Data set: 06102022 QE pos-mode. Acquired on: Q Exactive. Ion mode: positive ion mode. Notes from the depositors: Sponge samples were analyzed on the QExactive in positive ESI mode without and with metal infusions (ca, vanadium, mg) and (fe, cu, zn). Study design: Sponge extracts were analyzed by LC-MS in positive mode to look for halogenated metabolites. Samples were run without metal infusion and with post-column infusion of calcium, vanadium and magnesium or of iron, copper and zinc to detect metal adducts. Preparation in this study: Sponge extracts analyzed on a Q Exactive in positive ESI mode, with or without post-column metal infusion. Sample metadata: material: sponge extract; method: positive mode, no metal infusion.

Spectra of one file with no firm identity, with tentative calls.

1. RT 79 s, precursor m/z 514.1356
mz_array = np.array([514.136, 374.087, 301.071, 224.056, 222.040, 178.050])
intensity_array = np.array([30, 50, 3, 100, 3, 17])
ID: Tentative formulas, best first: C25H24NO11+ (score 0.50, explains 96%). If C25H24NO11+: main product ions: 374.087 C18H16NO8+, 224.056 C10H10NO5+, 178.050 C9H8NO3+. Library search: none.

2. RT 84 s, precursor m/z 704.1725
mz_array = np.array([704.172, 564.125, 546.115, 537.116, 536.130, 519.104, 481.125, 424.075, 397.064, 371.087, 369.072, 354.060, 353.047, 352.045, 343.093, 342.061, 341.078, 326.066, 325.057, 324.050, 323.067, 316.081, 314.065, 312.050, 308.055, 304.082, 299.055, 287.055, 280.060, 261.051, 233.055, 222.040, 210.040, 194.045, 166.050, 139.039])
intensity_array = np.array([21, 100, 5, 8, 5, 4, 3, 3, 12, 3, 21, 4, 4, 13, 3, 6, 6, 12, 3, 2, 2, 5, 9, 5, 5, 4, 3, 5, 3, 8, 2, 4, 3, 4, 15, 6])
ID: Best ion formula, uncertain: C34H30N3O14+. (p = 0.58).
Annotated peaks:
  139.039 = C7H7O3+
  166.050 = C8H8NO3+
  194.045 = C9H8NO4+
  261.051 = C12H9N2O5+
  287.055 = C15H11O6+
  304.082 = C15H14NO6+
  308.055 = C17H10NO5+
  312.050 = C16H10NO6+
  314.065 = C16H12NO6+
  316.081 = C16H14NO6+
  326.066 = C17H12NO6+
  341.078 = C17H13N2O6+
  342.061 = C17H12NO7+
  352.045 = C18H10NO7+
  354.060 = C18H12NO7+
  369.072 = C18H13N2O7+
  397.064 = C16H15NO11+•
  519.104 = C26H19N2O10+
  536.130 = C26H22N3O10+
  537.116 = C26H21N2O11+
  546.115 = C27H20N3O10+
  564.125 = C27H22N3O11+
  704.172 = C34H30N3O14+ precursor

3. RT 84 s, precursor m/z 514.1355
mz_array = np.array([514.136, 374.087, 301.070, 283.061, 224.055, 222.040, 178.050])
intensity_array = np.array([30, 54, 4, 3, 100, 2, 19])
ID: Tentative formulas, best first: C25H24NO11+ (score 0.54, explains 96%); C20H29NNaO11S+ (score 0.17, explains 96%). If C25H24NO11+: assigned ions: 374.087 C18H16NO8+, 224.055 C10H10NO5+, 178.050 C9H8NO3+. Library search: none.

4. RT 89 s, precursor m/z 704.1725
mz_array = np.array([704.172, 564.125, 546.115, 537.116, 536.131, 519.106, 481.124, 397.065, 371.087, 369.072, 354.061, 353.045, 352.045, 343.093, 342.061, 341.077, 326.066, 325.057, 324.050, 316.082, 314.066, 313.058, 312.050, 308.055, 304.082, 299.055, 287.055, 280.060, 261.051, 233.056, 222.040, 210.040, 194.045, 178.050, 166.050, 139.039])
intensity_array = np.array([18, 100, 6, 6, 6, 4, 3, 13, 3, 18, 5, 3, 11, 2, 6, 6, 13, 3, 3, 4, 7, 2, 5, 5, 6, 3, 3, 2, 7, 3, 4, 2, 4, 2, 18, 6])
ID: Best ion formula, uncertain: C34H30N3O14+. (p = 0.58).
Annotated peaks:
  139.039 = C7H7O3+
  166.050 = C8H8NO3+
  261.051 = C12H9N2O5+
  304.082 = C15H14NO6+
  308.055 = C17H10NO5+
  312.050 = C16H10NO6+
  314.066 = C16H12NO6+
  326.066 = C17H12NO6+
  341.077 = C17H13N2O6+
  342.061 = C17H12NO7+
  352.045 = C18H10NO7+
  354.061 = C18H12NO7+
  369.072 = C18H13N2O7+
  397.065 = C16H15NO11+•
  536.131 = C26H22N3O10+
  537.116 = C26H21N2O11+
  546.115 = C27H20N3O10+
  564.125 = C27H22N3O11+
  704.172 = C34H30N3O14+ precursor

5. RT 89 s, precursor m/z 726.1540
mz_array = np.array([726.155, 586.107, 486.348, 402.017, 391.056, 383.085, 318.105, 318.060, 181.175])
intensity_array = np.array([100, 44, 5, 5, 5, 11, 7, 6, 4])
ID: Best ion formula, uncertain: C34H29N3NaO14+. Another ion of the same compound would help confirm this. (p = 0.64).
Annotated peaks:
  318.060 = C15H12NO7+
  402.017 = C14H9N3NaO10+
  586.107 = C27H21N3NaO11+
  726.155 = C34H29N3NaO14+ precursor

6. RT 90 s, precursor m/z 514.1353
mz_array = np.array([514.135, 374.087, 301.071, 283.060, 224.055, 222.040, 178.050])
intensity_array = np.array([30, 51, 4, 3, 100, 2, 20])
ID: Tentative formulas, best first: C25H24NO11+ (score 0.79, explains 100%). If right, neutral C25H20O11, [M+NH4]+. If C25H24NO11+: main product ions: 374.087 C18H16NO8+, 224.055 C10H10NO5+, 178.050 C9H8NO3+. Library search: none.

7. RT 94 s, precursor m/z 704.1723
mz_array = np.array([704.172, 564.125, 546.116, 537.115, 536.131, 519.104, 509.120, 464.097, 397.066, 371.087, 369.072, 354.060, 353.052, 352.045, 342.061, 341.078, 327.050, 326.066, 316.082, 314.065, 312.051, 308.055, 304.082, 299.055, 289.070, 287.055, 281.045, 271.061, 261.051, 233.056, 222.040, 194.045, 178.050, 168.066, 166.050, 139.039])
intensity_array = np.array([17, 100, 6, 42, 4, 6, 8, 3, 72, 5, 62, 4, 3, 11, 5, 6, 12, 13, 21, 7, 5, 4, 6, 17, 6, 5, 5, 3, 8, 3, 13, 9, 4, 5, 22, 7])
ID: Best ion formula, uncertain: C34H30N3O14+. (p = 0.58).
Annotated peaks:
  139.039 = C7H7O3+
  166.050 = C8H8NO3+
  168.066 = C8H10NO3+
  194.045 = C9H8NO4+
  222.040 = C10H8NO5+
  261.051 = C12H9N2O5+
  281.045 = C16H9O5+
  287.055 = C15H11O6+
  289.070 = C15H13O6+
  299.055 = C16H11O6+
  304.082 = C15H14NO6+
  312.051 = C16H10NO6+
  314.065 = C16H12NO6+
  316.082 = C16H14NO6+
  326.066 = C17H12NO6+
  327.050 = C17H11O7+
  341.078 = C17H13N2O6+
  342.061 = C17H12NO7+
  352.045 = C18H10NO7+
  369.072 = C18H13N2O7+
  397.066 = C19H13N2O8+
  509.120 = C25H21N2O10+
  519.104 = C26H19N2O10+
  536.131 = C26H22N3O10+
  537.115 = C26H21N2O11+
  546.116 = C27H20N3O10+
  564.125 = C27H22N3O11+
  704.172 = C34H30N3O14+ precursor

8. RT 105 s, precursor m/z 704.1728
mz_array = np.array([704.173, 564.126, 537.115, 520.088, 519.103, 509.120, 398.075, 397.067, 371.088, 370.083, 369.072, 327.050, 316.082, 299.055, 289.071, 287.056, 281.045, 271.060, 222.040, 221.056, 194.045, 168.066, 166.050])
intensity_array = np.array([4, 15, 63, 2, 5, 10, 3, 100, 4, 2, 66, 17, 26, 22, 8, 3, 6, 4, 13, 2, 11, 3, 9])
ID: Best ion formula, uncertain: C34H30N3O14+. (p = 0.77).
Annotated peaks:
  166.050 = C8H8NO3+
  194.045 = C9H8NO4+
  222.040 = C10H8NO5+
  281.045 = C16H9O5+
  289.071 = C15H13O6+
  299.055 = C16H11O6+
  316.082 = C16H14NO6+
  327.050 = C17H11O7+
  369.072 = C18H13N2O7+
  397.067 = C19H13N2O8+
  509.120 = C25H21N2O10+
  519.103 = C26H19N2O10+
  537.115 = C26H21N2O11+
  564.126 = C27H22N3O11+
  704.173 = C34H30N3O14+ precursor

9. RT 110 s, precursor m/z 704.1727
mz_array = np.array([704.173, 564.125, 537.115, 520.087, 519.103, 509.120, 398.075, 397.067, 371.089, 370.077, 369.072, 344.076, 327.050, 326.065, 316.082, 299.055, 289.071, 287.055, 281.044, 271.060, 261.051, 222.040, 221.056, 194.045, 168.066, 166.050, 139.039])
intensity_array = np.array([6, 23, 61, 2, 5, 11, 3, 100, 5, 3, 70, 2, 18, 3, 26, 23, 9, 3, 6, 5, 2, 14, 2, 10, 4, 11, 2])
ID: Best ion formula, uncertain: C34H30N3O14+. (p = 0.77).
Annotated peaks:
  166.050 = C8H8NO3+
  194.045 = C9H8NO4+
  222.040 = C10H8NO5+
  271.060 = C15H11O5+
  281.044 = C16H9O5+
  289.071 = C15H13O6+
  299.055 = C16H11O6+
  316.082 = C16H14NO6+
  327.050 = C17H11O7+
  369.072 = C18H13N2O7+
  371.089 = C18H15N2O7+
  397.067 = C19H13N2O8+
  509.120 = C25H21N2O10+
  519.103 = C26H19N2O10+
  537.115 = C26H21N2O11+
  564.125 = C27H22N3O11+
  704.173 = C34H30N3O14+ precursor

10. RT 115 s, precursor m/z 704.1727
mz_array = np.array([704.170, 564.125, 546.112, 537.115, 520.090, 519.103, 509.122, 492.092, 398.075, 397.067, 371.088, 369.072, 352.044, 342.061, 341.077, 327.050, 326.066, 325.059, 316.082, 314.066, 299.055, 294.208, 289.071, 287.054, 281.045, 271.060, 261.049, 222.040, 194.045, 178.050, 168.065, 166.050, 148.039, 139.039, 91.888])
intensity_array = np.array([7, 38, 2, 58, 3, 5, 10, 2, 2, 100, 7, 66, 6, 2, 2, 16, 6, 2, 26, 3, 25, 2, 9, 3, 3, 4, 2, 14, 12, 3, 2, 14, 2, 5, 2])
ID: Best ion formula, uncertain: C34H30N3O14+. (p = 0.77).
Annotated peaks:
  139.039 = C7H7O3+
  166.050 = C8H8NO3+
  194.045 = C9H8NO4+
  222.040 = C10H8NO5+
  289.071 = C15H13O6+
  299.055 = C16H11O6+
  316.082 = C16H14NO6+
  326.066 = C17H12NO6+
  327.050 = C17H11O7+
  369.072 = C18H13N2O7+
  371.088 = C18H15N2O7+
  397.067 = C19H13N2O8+
  519.103 = C26H19N2O10+
  537.115 = C26H21N2O11+
  564.125 = C27H22N3O11+
  704.170 = C34H30N3O14+ precursor

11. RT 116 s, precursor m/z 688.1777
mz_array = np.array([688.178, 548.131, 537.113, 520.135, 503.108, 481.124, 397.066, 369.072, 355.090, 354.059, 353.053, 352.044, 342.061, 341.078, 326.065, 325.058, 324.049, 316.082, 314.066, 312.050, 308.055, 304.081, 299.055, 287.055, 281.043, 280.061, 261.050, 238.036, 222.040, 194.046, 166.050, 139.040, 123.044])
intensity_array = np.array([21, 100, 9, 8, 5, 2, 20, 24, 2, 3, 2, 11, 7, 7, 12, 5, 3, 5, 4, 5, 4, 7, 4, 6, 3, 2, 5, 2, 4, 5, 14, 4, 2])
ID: Best ion formula, uncertain: C34H30N3O13+. (p = 0.59).
Annotated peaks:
  166.050 = C8H8NO3+
  194.046 = C9H8NO4+
  222.040 = C10H8NO5+
  261.050 = C12H9N2O5+
  287.055 = C15H11O6+
  299.055 = C16H11O6+
  308.055 = C17H10NO5+
  312.050 = C16H10NO6+
  314.066 = C16H12NO6+
  316.082 = C16H14NO6+
  326.065 = C17H12NO6+
  341.078 = C17H13N2O6+
  342.061 = C17H12NO7+
  352.044 = C15H12O10+•
  369.072 = C18H13N2O7+
  397.066 = C19H13N2O8+
  503.108 = C26H19N2O9+
  520.135 = C26H22N3O9+
  537.113 = C26H21N2O11+
  548.131 = C27H22N3O10+
  688.178 = C34H30N3O13+ precursor

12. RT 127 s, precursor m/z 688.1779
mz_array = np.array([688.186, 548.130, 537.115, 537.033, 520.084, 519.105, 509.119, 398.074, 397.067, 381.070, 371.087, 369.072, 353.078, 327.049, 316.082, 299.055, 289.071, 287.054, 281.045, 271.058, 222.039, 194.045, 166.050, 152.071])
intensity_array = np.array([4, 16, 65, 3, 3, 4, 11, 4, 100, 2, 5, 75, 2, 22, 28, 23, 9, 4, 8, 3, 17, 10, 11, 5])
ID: Best ion formula, uncertain: C34H30N3O13+. (p = 0.58).
Annotated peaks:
  152.071 = C8H10NO2+
  166.050 = C8H8NO3+
  194.045 = C9H8NO4+
  222.039 = C10H8NO5+
  281.045 = C16H9O5+
  289.071 = C15H13O6+
  299.055 = C16H11O6+
  316.082 = C16H14NO6+
  369.072 = C18H13N2O7+
  397.067 = C19H13N2O8+
  509.119 = C25H21N2O10+
  519.105 = C26H19N2O10+
  537.115 = C26H21N2O11+
  548.130 = C27H22N3O10+
  688.186 = C34H30N3O13+ precursor

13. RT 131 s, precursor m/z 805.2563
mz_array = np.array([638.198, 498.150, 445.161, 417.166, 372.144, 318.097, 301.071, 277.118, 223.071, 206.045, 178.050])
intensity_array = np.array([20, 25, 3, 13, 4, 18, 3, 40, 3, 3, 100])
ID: Best ion formula, uncertain: C39H41N4O15+. (p = 0.51).
Annotated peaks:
  178.050 = C9H8NO3+
  277.118 = C14H17N2O4+
  318.097 = C16H16NO6+
  372.144 = C20H22NO6+
  417.166 = C21H25N2O7+
  498.150 = C24H24N3O9+
  638.198 = C31H32N3O12+

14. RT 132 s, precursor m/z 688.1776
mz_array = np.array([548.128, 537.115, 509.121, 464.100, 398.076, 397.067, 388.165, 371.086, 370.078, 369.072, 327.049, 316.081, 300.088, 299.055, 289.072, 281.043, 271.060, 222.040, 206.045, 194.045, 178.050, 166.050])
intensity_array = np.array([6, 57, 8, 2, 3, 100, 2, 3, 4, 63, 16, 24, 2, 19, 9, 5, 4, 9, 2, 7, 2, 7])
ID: Best ion formula, uncertain: C34H30N3O13+. (p = 0.58).
Annotated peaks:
  166.050 = C8H8NO3+
  194.045 = C9H8NO4+
  222.040 = C10H8NO5+
  299.055 = C16H11O6+
  316.081 = C16H14NO6+
  327.049 = C17H11O7+
  369.072 = C18H13N2O7+
  397.067 = C19H13N2O8+
  509.121 = C25H21N2O10+
  537.115 = C26H21N2O11+

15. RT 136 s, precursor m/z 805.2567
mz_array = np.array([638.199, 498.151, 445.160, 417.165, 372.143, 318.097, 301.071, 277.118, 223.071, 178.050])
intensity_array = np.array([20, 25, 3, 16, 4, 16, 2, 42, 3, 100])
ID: Best ion formula, uncertain: C39H41N4O15+. (p = 0.51).
Annotated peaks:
  178.050 = C9H8NO3+
  277.118 = C14H17N2O4+
  318.097 = C16H16NO6+
  498.151 = C24H24N3O9+
  638.199 = C31H32N3O12+
